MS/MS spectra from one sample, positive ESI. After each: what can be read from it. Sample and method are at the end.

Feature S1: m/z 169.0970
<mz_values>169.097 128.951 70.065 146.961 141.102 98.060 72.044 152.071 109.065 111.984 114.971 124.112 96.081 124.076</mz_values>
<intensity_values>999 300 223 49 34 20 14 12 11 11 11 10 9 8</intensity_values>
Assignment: Tentative composition C8H13N2O2+. The call may need more than this one scan. Retention 508 s.

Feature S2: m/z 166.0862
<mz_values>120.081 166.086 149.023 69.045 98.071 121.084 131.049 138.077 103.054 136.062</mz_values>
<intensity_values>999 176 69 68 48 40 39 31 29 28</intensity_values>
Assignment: Ion formula C9H12NO2+; adduct and structure open. A better scan would help confirm this. Retention 190 s.
Peak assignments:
120.081 C8H10N+ loss of CH2O2
166.086 C9H12NO2+ (precursor)
Possible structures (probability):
Cinnamic acid, O=C(O)C=Cc1ccccc1 as [M+NH4]+: 0.30
Phenylalanine, NC(Cc1ccccc1)C(=O)O as [M+H]+: 0.09
not listed: 0.61

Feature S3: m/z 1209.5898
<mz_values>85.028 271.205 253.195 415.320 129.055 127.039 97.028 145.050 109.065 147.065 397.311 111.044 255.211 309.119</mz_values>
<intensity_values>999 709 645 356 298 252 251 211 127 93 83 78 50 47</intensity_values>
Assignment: [M+H]+ of C57H92O27; a weak lead is CC1CCC2(OC1)OC1CC3C4CC=C5CC(OC6OC(CO)C(OC7OC(CO)C(O)C(OC8OC(COC9OC(CO)C(O)C(O)C9O)C(O)C(O)C8O)C7O)C(O)C6OC6OC(C)C(O)C(O)C6O)CCC5(C)C4CCC3(C)C1C2C or something close to it. Likely class: Steroids and steroid derivatives. Retention 513 s.
Peak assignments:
85.028 C4H5O2+
97.028 C5H5O2+
109.065 C7H9O+
111.044 C6H7O2+
127.039 C6H7O3+
129.055 C6H9O3+
145.050 C6H9O4+
147.065 C6H11O4+
253.195 C19H25+
255.211 C19H27+
271.205 C19H27O+
397.311 C27H41O2+
415.320 C27H43O3+

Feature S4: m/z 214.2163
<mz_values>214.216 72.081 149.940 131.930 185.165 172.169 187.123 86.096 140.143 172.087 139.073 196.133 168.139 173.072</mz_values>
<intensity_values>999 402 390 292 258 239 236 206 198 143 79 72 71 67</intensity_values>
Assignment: Likely formula C13H27NO ([M+H]+, ion C13H28NO+). Retention 506 s.

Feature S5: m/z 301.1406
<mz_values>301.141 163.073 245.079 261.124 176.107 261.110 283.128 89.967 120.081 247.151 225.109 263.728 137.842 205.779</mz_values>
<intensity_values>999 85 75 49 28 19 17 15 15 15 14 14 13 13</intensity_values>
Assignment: Neutral losses: C4H8 to 245.079. Low-mass fragments fit 120.081 C8H10N+. Possible markers: 120.081 (phenylalanine immonium). Retention 499 s.

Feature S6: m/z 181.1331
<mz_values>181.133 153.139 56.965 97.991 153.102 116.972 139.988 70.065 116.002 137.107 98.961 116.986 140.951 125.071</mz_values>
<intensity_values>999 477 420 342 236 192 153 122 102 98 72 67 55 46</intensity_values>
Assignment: Tentative composition C10H17N2O+. The call may need more than this one scan. Retention 322 s.

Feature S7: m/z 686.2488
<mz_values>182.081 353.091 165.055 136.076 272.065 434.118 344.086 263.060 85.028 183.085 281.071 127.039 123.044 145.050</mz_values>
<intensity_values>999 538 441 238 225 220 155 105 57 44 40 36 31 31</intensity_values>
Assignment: Low-mass fragments fit 136.076 C8H10NO+, 85.028 C4H5O2+. Possible markers: 136.076 (tyrosine immonium). Retention 142 s.

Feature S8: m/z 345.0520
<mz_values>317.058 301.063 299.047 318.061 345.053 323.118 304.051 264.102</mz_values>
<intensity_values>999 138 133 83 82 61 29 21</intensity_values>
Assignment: Neutral losses: CO to 317.058, CO2 to 301.063, CH2O2 to 299.047. Formula candidates: C18H14ClO5+ (67% of fragment height); C19H14KO4+ (67% of fragment height). Retention 407 s.

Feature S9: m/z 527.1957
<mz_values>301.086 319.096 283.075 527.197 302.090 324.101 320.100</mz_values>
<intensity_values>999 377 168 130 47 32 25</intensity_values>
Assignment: Formula candidates: C26H31N4O6S+ (100% of fragment height). Retention 403 s.

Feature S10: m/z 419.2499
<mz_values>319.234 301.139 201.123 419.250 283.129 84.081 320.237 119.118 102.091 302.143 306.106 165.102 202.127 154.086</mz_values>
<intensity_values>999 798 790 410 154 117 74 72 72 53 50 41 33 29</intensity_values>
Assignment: [M+H]+ of C18H34N4O7; best candidate, uncertain: bisucaberin B, NCCCCCN(O)C(=O)CCC(=O)NCCCCCN(O)C(=O)CCC(=O)O. Likely class: Fatty Acyls. Retention 187 s.
Peak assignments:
84.081 C5H10N+
102.091 C5H12NO+
119.118 C5H15N2O+
165.102 C9H13N2O+
201.123 C9H17N2O3+
301.139 C13H21N2O6+
319.234 C14H31N4O4+
419.250 C18H35N4O7+ (precursor)
Possible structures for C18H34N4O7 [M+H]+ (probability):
bisucaberin B, NCCCCCN(O)C(=O)CCC(=O)NCCCCCN(O)C(=O)CCC(=O)O: 0.60
not listed: 0.40

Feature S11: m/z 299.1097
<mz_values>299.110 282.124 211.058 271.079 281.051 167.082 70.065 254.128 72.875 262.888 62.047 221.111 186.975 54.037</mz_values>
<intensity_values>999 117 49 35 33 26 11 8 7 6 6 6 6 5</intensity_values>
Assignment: Tentative composition C12H20NaO7+. Retention 296 s.

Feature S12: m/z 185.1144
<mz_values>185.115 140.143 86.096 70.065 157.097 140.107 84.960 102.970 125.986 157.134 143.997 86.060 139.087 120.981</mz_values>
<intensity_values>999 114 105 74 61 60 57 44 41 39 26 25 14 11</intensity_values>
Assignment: Low-mass fragments fit 157.097 C7H13N2O2+, 140.107 C8H14NO+, 139.087 C7H11N2O+. Retention 451 s.

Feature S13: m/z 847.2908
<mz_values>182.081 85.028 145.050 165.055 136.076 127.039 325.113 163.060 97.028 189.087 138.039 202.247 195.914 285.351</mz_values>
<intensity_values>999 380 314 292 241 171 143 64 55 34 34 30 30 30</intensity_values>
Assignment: Low-mass fragments fit 163.060 C6H11O5+, 145.050 C6H9O4+, 136.076 C8H10NO+, 127.039 C6H7O3+, 97.028 C5H5O2+, 85.028 C4H5O2+. Possible markers: 136.076 (tyrosine immonium). Retention 142 s.

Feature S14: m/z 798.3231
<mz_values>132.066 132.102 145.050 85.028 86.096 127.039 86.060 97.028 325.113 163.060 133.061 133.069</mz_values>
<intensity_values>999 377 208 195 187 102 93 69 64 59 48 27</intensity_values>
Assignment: Tentative composition C30H56NO23+. Retention 141 s.
Peak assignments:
85.028 C4H5O2+
86.060 C4H8NO+
86.096 C5H12N+
97.028 C5H5O2+
127.039 C6H7O3+
132.066 C5H10NO3+
132.102 C6H14NO2+
145.050 C6H9O4+
163.060 C6H11O5+
325.113 C12H21O10+

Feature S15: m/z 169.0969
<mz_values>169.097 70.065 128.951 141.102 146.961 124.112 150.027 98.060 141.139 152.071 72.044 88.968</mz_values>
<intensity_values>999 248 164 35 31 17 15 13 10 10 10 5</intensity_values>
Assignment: [M+H]+ of C8H12N2O2; a weak lead is Cyclo(-Ala-Pro), CC1N=C(O)C2CCCN2C1=O or something close to it. Likely class: Carboxylic acids and derivatives. Retention 362 s.
Peak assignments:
70.065 C4H8N+ loss of C4H5NO2
98.060 C5H8NO+ loss of C3H5NO
141.102 C7H13N2O+ loss of CO
152.071 C8H10NO2+ loss of NH3
169.097 C8H13N2O2+ (precursor)
Possible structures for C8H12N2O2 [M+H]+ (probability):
Cyclo(-Ala-Pro), CC1N=C(O)C2CCCN2C1=O: 0.31
CC1C(=O)NC(=O)C2CCCN12: 0.03
not listed: 0.66

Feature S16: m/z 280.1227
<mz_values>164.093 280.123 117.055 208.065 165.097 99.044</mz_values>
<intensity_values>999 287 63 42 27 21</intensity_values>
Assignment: Low-mass fragments fit 164.093 C7H10N5+, 117.055 C5H9O3+. Formula candidates: C12H18N5OS+ (68% of fragment height). Retention 191 s.

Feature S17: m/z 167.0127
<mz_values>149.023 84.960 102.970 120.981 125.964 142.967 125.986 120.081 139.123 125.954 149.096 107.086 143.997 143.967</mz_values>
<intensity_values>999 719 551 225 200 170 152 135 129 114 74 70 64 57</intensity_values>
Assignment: Unknown. Retention 434 s.

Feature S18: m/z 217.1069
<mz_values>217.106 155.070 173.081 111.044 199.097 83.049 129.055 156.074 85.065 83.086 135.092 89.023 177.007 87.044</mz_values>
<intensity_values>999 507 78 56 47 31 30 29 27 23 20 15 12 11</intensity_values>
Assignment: [M+H]+ of C10H16O5; best candidate, uncertain: Lactone G (AA-DEG), O=C1CCCCC(=O)OCCOCCO1. Retention 230 s.
Peak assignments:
83.049 C5H7O+
83.086 C6H11+
85.065 C5H9O+
111.044 C6H7O2+
129.055 C6H9O3+ loss of C4H8O2
155.070 C8H11O3+ loss of C2H6O2
173.081 C8H13O4+ loss of C2H4O
199.097 C10H15O4+ loss of H2O
217.106 C10H17O5+ (precursor)
Possible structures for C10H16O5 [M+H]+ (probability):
Lactone G (AA-DEG), O=C1CCCCC(=O)OCCOCCO1: 0.61
not listed: 0.39

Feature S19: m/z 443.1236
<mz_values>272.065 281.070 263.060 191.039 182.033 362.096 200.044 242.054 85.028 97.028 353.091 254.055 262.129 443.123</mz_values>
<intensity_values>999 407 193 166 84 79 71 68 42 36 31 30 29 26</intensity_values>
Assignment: Neutral losses: C6H10O5 to 281.070, C6H12O6 to 263.060. Retention 139 s.

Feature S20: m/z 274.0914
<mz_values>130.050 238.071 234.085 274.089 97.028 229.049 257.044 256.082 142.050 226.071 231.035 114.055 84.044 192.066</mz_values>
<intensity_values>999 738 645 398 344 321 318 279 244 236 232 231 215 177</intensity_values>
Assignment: Neutral losses: H2O to 256.082, 2 H2O to 238.071, C5H8O4 to 142.050. Low-mass fragments fit 142.050 C6H8NO3+, 130.050 C5H8NO3+, 114.055 C5H8NO2+, 97.028 C5H5O2+, 84.044 C4H6NO+. Possible markers: 84.044 (glutamate or glutamine fragment). Retention 163 s.

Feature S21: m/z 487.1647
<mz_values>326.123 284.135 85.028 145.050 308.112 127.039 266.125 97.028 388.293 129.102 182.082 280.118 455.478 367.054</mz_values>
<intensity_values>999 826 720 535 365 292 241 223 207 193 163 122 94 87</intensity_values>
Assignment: Low-mass fragments fit 145.050 C6H9O4+, 129.102 C6H13N2O+, 127.039 C6H7O3+, 97.028 C5H5O2+, 85.028 C4H5O2+. Retention 142 s.

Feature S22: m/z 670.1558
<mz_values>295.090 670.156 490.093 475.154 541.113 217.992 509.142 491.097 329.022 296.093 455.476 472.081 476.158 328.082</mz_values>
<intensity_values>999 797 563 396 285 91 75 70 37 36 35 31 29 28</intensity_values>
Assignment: Neutral losses: C5H7NO3 to 541.113, C6H12O6 to 490.093. Retention 161 s.

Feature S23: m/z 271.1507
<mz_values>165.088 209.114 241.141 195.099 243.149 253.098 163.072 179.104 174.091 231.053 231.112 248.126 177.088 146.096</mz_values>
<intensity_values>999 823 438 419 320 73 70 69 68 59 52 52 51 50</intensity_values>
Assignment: Neutral losses: CH2O to 241.141. Retention 376 s.

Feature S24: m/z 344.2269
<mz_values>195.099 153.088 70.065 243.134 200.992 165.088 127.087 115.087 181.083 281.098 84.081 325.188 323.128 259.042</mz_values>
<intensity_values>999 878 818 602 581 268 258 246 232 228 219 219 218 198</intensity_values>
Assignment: Low-mass fragments fit 127.087 C6H11N2O+, 115.087 C5H11N2O+, 84.081 C5H10N+, 70.065 C4H8N+. Possible markers: 84.081 (lysine or pipecolate immonium), 70.065 (proline immonium). Retention 194 s.

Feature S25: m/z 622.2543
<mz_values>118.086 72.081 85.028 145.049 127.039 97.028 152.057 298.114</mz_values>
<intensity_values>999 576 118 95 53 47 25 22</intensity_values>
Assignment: Tentative composition C23H44NO18+. Another ion of the same compound would help confirm this. Retention 138 s.
Peak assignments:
72.081 C4H10N+
85.028 C4H5O2+
97.028 C5H5O2+
118.086 C5H12NO2+
127.039 C6H7O3+
145.049 C6H9O4+

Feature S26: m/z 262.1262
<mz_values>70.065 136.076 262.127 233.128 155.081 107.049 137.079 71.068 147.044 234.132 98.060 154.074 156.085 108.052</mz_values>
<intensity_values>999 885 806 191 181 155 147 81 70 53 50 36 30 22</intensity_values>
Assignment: Likely cyclo(tyrosyl-prolyl), O=C1NC(Cc2ccc(O)cc2)C(=O)N2CCCC12 or a close isomer (C14H16N2O3, [M+H]+). Likely class: Carboxylic acids and derivatives. What was isolated is the M+1 isotope of that ion. Retention 218 s.

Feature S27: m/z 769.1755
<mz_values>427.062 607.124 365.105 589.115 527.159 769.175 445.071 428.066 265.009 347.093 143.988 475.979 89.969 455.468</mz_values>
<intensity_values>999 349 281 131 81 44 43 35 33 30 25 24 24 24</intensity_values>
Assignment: Tentative composition C24H43NaO24P+. Likely class: Organooxygen compounds. Retention 170 s.
Peak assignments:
427.062 C12H21NaO13P+
445.071 C12H23NaO14P+
589.115 C18H31NaO18P+
607.124 C18H33NaO19P+
769.175 C24H43NaO24P+ (precursor)

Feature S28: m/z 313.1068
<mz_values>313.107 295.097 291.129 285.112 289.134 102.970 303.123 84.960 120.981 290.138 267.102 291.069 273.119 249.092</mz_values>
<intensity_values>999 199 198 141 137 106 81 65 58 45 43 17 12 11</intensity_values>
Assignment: Tentative composition C18H17O5+. The call may need more than this one scan. Retention 312 s.

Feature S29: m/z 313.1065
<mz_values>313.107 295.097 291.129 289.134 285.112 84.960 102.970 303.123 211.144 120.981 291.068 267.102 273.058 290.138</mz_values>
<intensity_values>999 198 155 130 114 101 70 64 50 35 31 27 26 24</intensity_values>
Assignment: Tentative composition C18H17O5+. The call may need more than this one scan. Retention 347 s.

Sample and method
Organism or sample type: Micromonospora chokoriensis
MS platform: Q Exactive
Study design: Micromonospora chokoriensis strains were grown on A1 agar and extracted to look for desferrioxamine and ferrioxamine siderophores.
Preparation in this study: Bligh and Dyer liquid-liquid extraction of agar-grown cultures; dried lower layer reconstituted in methanol; LC-MS/MS on Q Exactive.
Extract: Bligh and Dyer extraction, lower layer, methanol reconstituted
Method: Q Exactive
Medium: A1 agar
Project: Micromonospora DesFerrioxamines
